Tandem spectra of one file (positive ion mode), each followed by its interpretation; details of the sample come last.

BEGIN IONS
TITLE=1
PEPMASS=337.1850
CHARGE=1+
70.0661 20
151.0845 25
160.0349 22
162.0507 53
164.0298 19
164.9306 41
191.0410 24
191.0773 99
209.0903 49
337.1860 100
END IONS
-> [M+Na]+ of C14H26N4O4; probably alanylprolyllysine, CC(N)C(=O)N1CCCC1C(=O)NC(CCCCN)C(=O)O or a near isomer. Likely class: Polypeptides. This ion alone may not settle the call. Eluted at 0.7 min.
Peaks: 70.0661 C4H8N+; 151.0845 C6H12N2NaO+; 162.0507 C4H8N3O4+; 191.0773 C5H11N4O4+; 209.0903 C8H14N2NaO3+; 337.1860 precursor

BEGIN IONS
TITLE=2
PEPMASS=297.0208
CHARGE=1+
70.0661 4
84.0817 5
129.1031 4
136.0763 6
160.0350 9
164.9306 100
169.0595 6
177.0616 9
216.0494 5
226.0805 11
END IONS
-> By mass alone: 84.0817 C5H10N+. Eluted at 0.7 min.

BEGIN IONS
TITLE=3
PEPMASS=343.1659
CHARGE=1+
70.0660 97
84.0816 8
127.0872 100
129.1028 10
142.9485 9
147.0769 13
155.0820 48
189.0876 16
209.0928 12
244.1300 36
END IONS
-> By mass alone: 155.0820 C7H11N2O2+, 147.0769 C5H11N2O3+, 129.1028 C6H13N2O+, 127.0872 C6H11N2O+, 84.0816 C5H10N+, 70.0660 C4H8N+. Possible markers: 70.0660 (proline immonium). Ranked ion formulas (unconfirmed): C19H23N2O4+ 0.31. Eluted at 0.8 min.

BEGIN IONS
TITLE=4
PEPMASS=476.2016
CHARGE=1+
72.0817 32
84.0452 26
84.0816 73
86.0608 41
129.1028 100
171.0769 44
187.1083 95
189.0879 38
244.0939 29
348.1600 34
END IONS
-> Tentative composition C18H30N5O10+. A better scan would help confirm this. Eluted at 0.8 min.
Candidates for C18H29N5O10 [M+H]+, with the chance of each: 10% CC(C)C(NC(=O)C(N)CC(=O)O)C(=O)NC(CCC(=O)O)C(=O)NC(CC(N)=O)C(=O)O (in silico); 90% none of these
Peaks: 72.0817 C4H10N+; 84.0452 C4H6NO+; 84.0816 C5H10N+; 86.0608 C4H8NO+; 129.1028 C6H13N2O+; 171.0769 C7H11N2O3+; 187.1083 C8H15N2O3+; 189.0879 C7H13N2O4+; 244.0939 C9H14N3O5+

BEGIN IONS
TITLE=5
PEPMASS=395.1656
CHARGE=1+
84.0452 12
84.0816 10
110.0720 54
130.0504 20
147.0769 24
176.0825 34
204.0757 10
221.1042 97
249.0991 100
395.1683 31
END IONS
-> By mass alone: 147.0769 C5H11N2O3+, 130.0504 C5H8NO3+, 110.0720 C5H8N3+, 84.0816 C5H10N+, 84.0452 C4H6NO+. Possible markers: 110.0720 (histidine immonium). Eluted at 0.8 min.

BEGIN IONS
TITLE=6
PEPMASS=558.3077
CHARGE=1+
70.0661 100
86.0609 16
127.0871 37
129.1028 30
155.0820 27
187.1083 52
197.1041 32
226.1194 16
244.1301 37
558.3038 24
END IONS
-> By mass alone: 155.0820 C7H11N2O2+, 129.1028 C6H13N2O+, 127.0871 C6H11N2O+, 86.0609 C4H8NO+. Eluted at 0.8 min.

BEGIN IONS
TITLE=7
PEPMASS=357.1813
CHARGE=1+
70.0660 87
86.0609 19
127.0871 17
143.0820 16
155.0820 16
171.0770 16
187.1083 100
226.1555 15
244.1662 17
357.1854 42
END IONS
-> Ranked ion formulas (unconfirmed): C20H25N2O4+ 0.66. If right, neutral C20H24N2O4, [M+H]+. Assuming C20H25N2O4+: main product ions: 187.1083 C8H15N2O3+, 171.0770 C7H11N2O3+, 155.0820 C7H11N2O2+, 143.0820 C6H11N2O2+, 127.0871 C6H11N2O+, 86.0609 C4H8NO+, 70.0660 C4H8N+. Eluted at 0.8 min.

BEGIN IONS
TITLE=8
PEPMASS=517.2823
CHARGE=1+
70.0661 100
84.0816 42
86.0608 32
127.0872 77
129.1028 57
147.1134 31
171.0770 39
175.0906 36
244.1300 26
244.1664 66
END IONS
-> C22H41N6O6S+; most likely C22H40N6O6S as [M+H]+. No structure assigned. Likely class: Polypeptides. A better scan would help confirm this. Eluted at 0.9 min.
Candidates for C22H40N6O6S [M+H]+, with the chance of each: 15% CSCCC(NC(=O)C(C)N)C(=O)NC(C)C(=O)N1CCCC1C(=O)NC(CCCCN)C(=O)O (in silico); 85% none of these
Peaks: 70.0661 C4H8N+; 84.0816 C5H10N+; 86.0608 C4H8NO+; 127.0872 C6H11N2O+; 129.1028 C6H13N2O+; 147.1134 C6H15N2O2+; 171.0770 C7H11N2O3+; 175.0906 C7H15N2OS+; 244.1300 C10H18N3O4+; 244.1664 C11H22N3O3+

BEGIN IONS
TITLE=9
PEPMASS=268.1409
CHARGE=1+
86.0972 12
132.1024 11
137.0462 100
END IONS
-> C11H18N5O3+; most likely C11H17N5O3 as [M+H]+. No structure assigned. Likely class: Carboxylic acids and derivatives. A better scan would help confirm this. Eluted at 0.9 min.
Peaks: 86.0972 C5H12N+; 132.1024 C6H14NO2+; 137.0462 C5H5N4O+

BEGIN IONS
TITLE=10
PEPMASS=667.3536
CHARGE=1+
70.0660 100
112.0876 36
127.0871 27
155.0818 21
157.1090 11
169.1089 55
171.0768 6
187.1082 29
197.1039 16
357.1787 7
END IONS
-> By mass alone: 171.0768 C7H11N2O3+, 169.1089 C7H13N4O+, 157.1090 C6H13N4O+, 155.0818 C7H11N2O2+, 127.0871 C6H11N2O+, 112.0876 C5H10N3+, 70.0660 C4H8N+. Possible markers: 70.0660 (proline immonium). Eluted at 0.9 min.

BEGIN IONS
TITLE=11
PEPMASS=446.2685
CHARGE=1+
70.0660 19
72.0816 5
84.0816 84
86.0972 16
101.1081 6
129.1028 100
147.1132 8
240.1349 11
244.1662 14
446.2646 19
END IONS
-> By mass alone: 147.1132 C6H15N2O2+, 129.1028 C6H13N2O+, 101.1081 C5H13N2+, 86.0972 C5H12N+, 84.0816 C5H10N+, 70.0660 C4H8N+. Possible markers: 86.0972 (leucine or isoleucine immonium), 84.0816 (lysine or pipecolate immonium), 70.0660 (proline immonium). Eluted at 0.9 min.

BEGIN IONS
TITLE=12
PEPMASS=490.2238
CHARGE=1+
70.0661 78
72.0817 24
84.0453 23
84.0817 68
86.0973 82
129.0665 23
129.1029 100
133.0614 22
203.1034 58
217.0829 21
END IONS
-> By mass alone: 129.1029 C6H13N2O+, 129.0665 C5H9N2O2+, 86.0973 C5H12N+, 84.0817 C5H10N+, 84.0453 C4H6NO+, 72.0817 C4H10N+. Possible markers: 86.0973 (leucine or isoleucine immonium), 84.0817 (lysine or pipecolate immonium), 84.0453 (glutamate or glutamine fragment). Eluted at 0.9 min.

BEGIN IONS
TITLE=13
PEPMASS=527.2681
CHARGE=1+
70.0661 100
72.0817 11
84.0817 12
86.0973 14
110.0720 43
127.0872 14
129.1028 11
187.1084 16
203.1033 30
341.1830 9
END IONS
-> By mass alone: 129.1028 C6H13N2O+, 127.0872 C6H11N2O+, 110.0720 C5H8N3+, 86.0973 C5H12N+, 84.0817 C5H10N+. Possible markers: 110.0720 (histidine immonium). Eluted at 1.2 min.

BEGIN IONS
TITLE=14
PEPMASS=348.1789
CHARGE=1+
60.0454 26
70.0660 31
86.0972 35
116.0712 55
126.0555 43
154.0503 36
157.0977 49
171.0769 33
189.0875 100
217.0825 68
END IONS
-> Tentative composition C14H26N3O7+. A better scan would help confirm this. Eluted at 1.2 min.
Peaks: 60.0454 C2H6NO+; 70.0660 C4H8N+; 86.0972 C5H12N+; 116.0712 C5H10NO2+; 126.0555 C6H8NO2+; 154.0503 C7H8NO3+; 157.0977 C7H13N2O2+; 171.0769 C7H11N2O3+; 189.0875 C7H13N2O4+; 217.0825 C8H13N2O5+

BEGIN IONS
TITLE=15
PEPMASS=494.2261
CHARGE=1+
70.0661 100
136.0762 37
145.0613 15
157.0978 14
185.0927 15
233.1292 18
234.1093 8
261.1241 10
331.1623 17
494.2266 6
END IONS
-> [M+H]+ of C22H31N5O8; probably CC(NC(=O)CNC(=O)C(CO)NC(=O)C1CCCN1C(=O)C(N)Cc1ccc(O)cc1)C(=O)O or a near isomer. Eluted at 1.3 min.
Candidates for C22H31N5O8 [M+H]+, with the chance of each: 74% CC(NC(=O)CNC(=O)C(CO)NC(=O)C1CCCN1C(=O)C(N)Cc1ccc(O)cc1)C(=O)O; 26% none of these
Peaks: 70.0661 C4H8N+; 136.0762 C8H10NO+; 145.0613 C5H9N2O3+; 157.0978 C7H13N2O2+; 185.0927 C8H13N2O3+; 233.1292 C13H17N2O2+; 234.1093 C8H16N3O5+; 261.1241 C14H17N2O3+; 331.1623 C13H23N4O6+; 494.2266 precursor

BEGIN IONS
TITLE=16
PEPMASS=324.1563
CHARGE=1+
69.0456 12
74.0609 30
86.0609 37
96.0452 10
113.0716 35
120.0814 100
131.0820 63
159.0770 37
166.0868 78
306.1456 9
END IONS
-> Tentatively Gly-Thr-Phe, CC(O)C(NC(=O)CN)C(=O)NC(Cc1ccccc1)C(=O)O or a related isomer (C15H21N3O5, [M+H]+). Likely class: Carboxylic acids and derivatives. Eluted at 1.4 min.
Candidates for C15H21N3O5 [M+H]+, with the chance of each: 62% Gly-Thr-Phe, CC(O)C(NC(=O)CN)C(=O)NC(Cc1ccccc1)C(=O)O; 5% Thr-Gly-Phe, CC(O)C(N)C(=O)NCC(=O)NC(Cc1ccccc1)C(=O)O; 33% none of these
Peaks: 69.0456 C3H5N2+; 74.0609 C3H8NO+; 86.0609 C4H8NO+; 96.0452 C5H6NO+; 113.0716 C5H9N2O+; 120.0814 C8H10N+; 131.0820 C5H11N2O2+; 159.0770 C6H11N2O3+; 166.0868 C9H12NO2+; 306.1456 C15H20N3O4+ (H2O lost)

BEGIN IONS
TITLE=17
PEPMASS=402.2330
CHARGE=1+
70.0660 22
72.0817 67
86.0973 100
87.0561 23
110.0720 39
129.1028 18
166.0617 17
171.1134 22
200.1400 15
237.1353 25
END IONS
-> By mass alone: 171.1134 C8H15N2O2+, 129.1028 C6H13N2O+, 110.0720 C5H8N3+, 87.0561 C3H7N2O+, 86.0973 C5H12N+, 72.0817 C4H10N+, 70.0660 C4H8N+. Possible markers: 110.0720 (histidine immonium), 86.0973 (leucine or isoleucine immonium), 70.0660 (proline immonium). Eluted at 1.5 min.

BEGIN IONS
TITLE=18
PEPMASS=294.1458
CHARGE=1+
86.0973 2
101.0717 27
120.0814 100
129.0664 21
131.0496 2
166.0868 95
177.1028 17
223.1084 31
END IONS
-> [M+H]+ of C14H19N3O4; probably Ala-Gly-Phe, CC(N)C(=O)NCC(=O)NC(Cc1ccccc1)C(=O)O or a near isomer. Likely class: Polypeptides. Eluted at 1.5 min.
Candidates for C14H19N3O4 [M+H]+, with the chance of each: 75% Ala-Gly-Phe, CC(N)C(=O)NCC(=O)NC(Cc1ccccc1)C(=O)O; 25% none of these
Peaks: 101.0717 C4H9N2O+; 120.0814 C8H10N+; 129.0664 C5H9N2O2+; 166.0868 C9H12NO2+; 177.1028 C10H13N2O+; 223.1084 C11H15N2O3+ (C3H5NO lost)

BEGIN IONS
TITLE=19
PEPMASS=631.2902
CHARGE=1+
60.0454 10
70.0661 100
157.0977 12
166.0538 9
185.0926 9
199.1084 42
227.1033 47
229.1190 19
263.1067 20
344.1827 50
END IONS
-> By mass alone: 157.0977 C7H13N2O2+. Eluted at 1.7 min.

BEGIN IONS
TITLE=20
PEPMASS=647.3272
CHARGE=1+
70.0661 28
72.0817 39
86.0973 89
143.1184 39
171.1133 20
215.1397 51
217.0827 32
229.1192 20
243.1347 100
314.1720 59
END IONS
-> By mass alone: 171.1133 C8H15N2O2+, 143.1184 C7H15N2O+, 86.0973 C5H12N+, 72.0817 C4H10N+. Possible markers: 86.0973 (leucine or isoleucine immonium). Ranked ion formulas (unconfirmed): C27H47N6O12+ 0.25. Eluted at 1.7 min.

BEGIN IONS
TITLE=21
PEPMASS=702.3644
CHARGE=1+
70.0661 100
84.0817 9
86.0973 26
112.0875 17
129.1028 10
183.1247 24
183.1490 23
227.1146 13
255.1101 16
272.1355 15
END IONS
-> By mass alone: 129.1028 C6H13N2O+, 112.0875 C5H10N3+, 86.0973 C5H12N+, 84.0817 C5H10N+. Possible markers: 86.0973 (leucine or isoleucine immonium). Eluted at 2.1 min.

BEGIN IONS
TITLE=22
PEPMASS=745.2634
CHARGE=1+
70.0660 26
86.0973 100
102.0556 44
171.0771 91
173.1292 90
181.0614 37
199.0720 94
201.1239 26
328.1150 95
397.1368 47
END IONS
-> By mass alone: 173.1292 C8H17N2O2+, 171.0771 C7H11N2O3+, 102.0556 C4H8NO2+, 86.0973 C5H12N+, 70.0660 C4H8N+. Possible markers: 86.0973 (leucine or isoleucine immonium), 70.0660 (proline immonium). Ranked ion formulas (unconfirmed): C27H45N4O20+ 0.08. Eluted at 2.2 min.

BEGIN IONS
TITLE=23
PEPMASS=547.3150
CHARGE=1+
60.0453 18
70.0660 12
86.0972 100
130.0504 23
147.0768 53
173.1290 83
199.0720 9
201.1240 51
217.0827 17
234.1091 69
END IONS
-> By mass alone: 173.1290 C8H17N2O2+, 147.0768 C5H11N2O3+, 130.0504 C5H8NO3+, 86.0972 C5H12N+. Possible markers: 86.0972 (leucine or isoleucine immonium). Ranked ion formulas (unconfirmed): C28H43N4O7+ 0.09. Eluted at 2.3 min.

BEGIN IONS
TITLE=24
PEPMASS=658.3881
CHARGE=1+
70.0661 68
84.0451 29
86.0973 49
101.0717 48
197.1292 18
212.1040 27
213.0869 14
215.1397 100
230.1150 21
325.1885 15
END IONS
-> By mass alone: 101.0717 C4H9N2O+, 86.0973 C5H12N+, 84.0451 C4H6NO+. Possible markers: 86.0973 (leucine or isoleucine immonium), 84.0451 (glutamate or glutamine fragment). Eluted at 2.5 min.

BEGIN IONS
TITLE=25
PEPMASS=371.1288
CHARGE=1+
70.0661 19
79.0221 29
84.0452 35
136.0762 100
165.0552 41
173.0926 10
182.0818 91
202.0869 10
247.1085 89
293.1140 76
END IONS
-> C16H23N2O6S+; most likely C16H22N2O6S as [M+H]+. No structure assigned. Likely class: Carboxylic acids and derivatives. Eluted at 2.6 min.
Peaks: 70.0661 C4H8N+; 79.0221 C2H7OS+; 84.0452 C4H6NO+; 136.0762 C8H10NO+; 165.0552 C9H9O3+; 173.0926 C7H13N2O3+; 182.0818 C9H12NO3+; 202.0869 C12H12NO2+; 247.1085 C13H15N2O3+; 293.1140 C14H17N2O5+ (C2H6OS lost)

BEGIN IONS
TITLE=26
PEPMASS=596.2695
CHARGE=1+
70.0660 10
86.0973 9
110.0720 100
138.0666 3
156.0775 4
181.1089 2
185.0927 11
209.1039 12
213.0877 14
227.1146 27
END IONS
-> By mass alone: 110.0720 C5H8N3+, 86.0973 C5H12N+, 70.0660 C4H8N+. Possible markers: 110.0720 (histidine immonium). Eluted at 2.8 min.

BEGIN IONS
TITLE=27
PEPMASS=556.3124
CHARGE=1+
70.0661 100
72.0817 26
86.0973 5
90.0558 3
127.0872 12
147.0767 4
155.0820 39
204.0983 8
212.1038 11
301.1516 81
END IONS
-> Tentative composition C24H42N7O8+. This ion alone may not settle the call. Eluted at 2.9 min.
Peaks: 70.0661 C4H8N+; 72.0817 C4H10N+; 86.0973 C5H12N+; 127.0872 C6H11N2O+; 147.0767 C5H11N2O3+; 155.0820 C7H11N2O2+; 204.0983 C7H14N3O4+; 212.1038 C9H14N3O3+; 301.1516 C12H21N4O5+

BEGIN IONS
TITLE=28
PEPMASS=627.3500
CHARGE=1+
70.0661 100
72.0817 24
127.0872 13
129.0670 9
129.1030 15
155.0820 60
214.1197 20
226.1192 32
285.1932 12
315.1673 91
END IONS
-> By mass alone: 155.0820 C7H11N2O2+, 129.1030 C6H13N2O+, 129.0670 C5H9N2O2+, 127.0872 C6H11N2O+. Eluted at 2.9 min.

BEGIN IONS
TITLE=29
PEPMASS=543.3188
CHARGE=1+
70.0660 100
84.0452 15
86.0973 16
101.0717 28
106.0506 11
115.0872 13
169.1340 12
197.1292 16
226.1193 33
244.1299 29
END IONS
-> By mass alone: 169.1340 C9H17N2O+, 115.0872 C5H11N2O+, 106.0506 C3H8NO3+, 101.0717 C4H9N2O+, 86.0973 C5H12N+, 84.0452 C4H6NO+, 70.0660 C4H8N+. Possible markers: 86.0973 (leucine or isoleucine immonium), 84.0452 (glutamate or glutamine fragment), 70.0660 (proline immonium). Eluted at 2.9 min.

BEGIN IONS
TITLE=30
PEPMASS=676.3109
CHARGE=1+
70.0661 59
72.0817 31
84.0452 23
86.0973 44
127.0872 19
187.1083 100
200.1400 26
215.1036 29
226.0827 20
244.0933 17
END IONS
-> By mass alone: 127.0872 C6H11N2O+, 86.0973 C5H12N+, 84.0452 C4H6NO+, 72.0817 C4H10N+. Possible markers: 86.0973 (leucine or isoleucine immonium), 84.0452 (glutamate or glutamine fragment). Eluted at 3.0 min.

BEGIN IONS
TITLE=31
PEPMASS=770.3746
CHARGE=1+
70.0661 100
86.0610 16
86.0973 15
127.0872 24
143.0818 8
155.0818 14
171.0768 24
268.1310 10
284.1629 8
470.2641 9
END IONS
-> By mass alone: 171.0768 C7H11N2O3+, 155.0818 C7H11N2O2+, 143.0818 C6H11N2O2+, 127.0872 C6H11N2O+, 86.0973 C5H12N+, 86.0610 C4H8NO+. Possible markers: 86.0973 (leucine or isoleucine immonium). Eluted at 3.0 min.

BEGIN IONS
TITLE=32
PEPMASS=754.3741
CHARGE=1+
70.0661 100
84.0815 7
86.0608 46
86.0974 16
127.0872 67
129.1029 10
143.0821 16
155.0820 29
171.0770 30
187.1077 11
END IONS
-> By mass alone: 171.0770 C7H11N2O3+, 155.0820 C7H11N2O2+, 143.0821 C6H11N2O2+, 129.1029 C6H13N2O+, 127.0872 C6H11N2O+, 86.0974 C5H12N+, 86.0608 C4H8NO+, 84.0815 C5H10N+. Possible markers: 86.0974 (leucine or isoleucine immonium). Eluted at 3.0 min.

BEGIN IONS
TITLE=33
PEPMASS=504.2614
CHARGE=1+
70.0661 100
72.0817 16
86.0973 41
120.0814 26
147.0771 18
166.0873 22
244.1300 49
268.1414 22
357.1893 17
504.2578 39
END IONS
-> By mass alone: 166.0873 C9H12NO2+, 147.0771 C5H11N2O3+, 120.0814 C8H10N+, 86.0973 C5H12N+. Possible markers: 120.0814 (phenylalanine immonium), 86.0973 (leucine or isoleucine immonium). Eluted at 3.1 min.

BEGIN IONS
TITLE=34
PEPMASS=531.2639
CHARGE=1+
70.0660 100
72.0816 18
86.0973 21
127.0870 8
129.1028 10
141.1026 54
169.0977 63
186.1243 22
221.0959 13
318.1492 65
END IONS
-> Tentative composition C22H39N6O7S+. Eluted at 3.1 min.
Candidates for C22H38N6O7S [M+H]+, with the chance of each: 17% CSCCC(NC(=O)C(C)NC(=O)C1CCCN1C(=O)C(NC(=O)C(N)CC(N)=O)C(C)C)C(=O)O (in silico); 83% none of these
Peaks: 70.0660 C4H8N+; 72.0816 C4H10N+; 86.0973 C5H12N+; 127.0870 C6H11N2O+; 129.1028 C6H13N2O+; 141.1026 C7H13N2O+; 169.0977 C8H13N2O2+; 186.1243 C8H16N3O2+; 221.0959 C8H17N2O3S+

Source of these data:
Sample origin: Bifidobacterium longum
Mass spectrometer: Q Exactive
Study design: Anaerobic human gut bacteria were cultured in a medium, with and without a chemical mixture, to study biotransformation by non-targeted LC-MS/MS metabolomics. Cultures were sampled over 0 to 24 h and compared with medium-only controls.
Run details: strain: ATCC 15697; extract: methanol-water 1:1; method: C18 reverse phase, positive ESI, Q Exactive; time: 24 h; treatment: chemical mixture added
Title: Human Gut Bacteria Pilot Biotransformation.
Keywords: biotransformation, hamburger
Repository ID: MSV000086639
